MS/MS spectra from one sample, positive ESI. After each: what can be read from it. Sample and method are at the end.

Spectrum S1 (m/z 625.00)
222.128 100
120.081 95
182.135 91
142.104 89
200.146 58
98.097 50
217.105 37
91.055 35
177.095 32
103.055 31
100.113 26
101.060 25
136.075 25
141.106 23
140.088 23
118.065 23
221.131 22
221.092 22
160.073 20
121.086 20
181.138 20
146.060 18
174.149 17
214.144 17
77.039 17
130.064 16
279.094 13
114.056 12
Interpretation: Reads as inorganic or metal-containing ion. This scan alone may not settle the call. Eluted at 2.4 min.

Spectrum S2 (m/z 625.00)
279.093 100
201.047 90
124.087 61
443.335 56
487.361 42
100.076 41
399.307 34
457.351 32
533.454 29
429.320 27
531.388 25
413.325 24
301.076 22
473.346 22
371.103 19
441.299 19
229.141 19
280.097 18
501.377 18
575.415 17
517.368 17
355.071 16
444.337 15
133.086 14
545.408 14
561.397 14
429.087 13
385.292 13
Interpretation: Reads as siloxane background ion. This scan alone may not settle the call. Eluted at 15.3 min.

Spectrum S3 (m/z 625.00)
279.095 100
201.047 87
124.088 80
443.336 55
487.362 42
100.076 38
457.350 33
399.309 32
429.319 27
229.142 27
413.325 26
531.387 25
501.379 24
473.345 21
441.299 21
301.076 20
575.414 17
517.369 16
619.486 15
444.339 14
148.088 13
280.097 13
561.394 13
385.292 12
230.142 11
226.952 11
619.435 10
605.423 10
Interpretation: Reads as inorganic or metal-containing ion. This scan alone may not settle the call. Eluted at 16.4 min.

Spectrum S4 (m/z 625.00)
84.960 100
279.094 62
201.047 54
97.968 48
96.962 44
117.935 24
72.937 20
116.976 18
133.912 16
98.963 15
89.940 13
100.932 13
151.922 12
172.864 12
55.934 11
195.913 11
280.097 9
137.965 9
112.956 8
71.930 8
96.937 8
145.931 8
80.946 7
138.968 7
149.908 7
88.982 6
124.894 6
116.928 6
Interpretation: Reads as inorganic or metal-containing ion. Eluted at 17.5 min.

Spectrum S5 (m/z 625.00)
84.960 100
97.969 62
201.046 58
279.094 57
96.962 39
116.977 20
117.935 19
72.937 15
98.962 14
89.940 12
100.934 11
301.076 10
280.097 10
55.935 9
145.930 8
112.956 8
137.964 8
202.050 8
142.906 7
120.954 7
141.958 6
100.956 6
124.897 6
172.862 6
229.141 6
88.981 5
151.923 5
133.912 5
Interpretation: Reads as inorganic or metal-containing ion. Eluted at 18.0 min.

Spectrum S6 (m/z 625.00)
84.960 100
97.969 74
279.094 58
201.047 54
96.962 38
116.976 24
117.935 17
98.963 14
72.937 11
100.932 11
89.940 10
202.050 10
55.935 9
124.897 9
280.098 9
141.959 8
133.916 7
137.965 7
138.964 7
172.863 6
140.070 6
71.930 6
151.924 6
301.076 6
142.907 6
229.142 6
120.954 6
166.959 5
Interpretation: Reads as inorganic or metal-containing ion. Eluted at 18.5 min.

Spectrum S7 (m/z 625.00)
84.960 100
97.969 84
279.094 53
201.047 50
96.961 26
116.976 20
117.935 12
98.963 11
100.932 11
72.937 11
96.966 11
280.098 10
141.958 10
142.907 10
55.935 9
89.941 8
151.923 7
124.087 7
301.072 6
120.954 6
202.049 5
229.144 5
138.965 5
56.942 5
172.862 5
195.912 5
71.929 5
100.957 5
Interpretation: Reads as inorganic or metal-containing ion. Eluted at 19.6 min.

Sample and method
Source given for the study: cover crops
Preparation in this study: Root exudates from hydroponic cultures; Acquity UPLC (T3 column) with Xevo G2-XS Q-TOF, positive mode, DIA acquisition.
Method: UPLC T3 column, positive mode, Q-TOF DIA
Setting: hydroponic
Material: root exudate
Project: CoverCrop RootExudates LCMS/MS DIA
Accession: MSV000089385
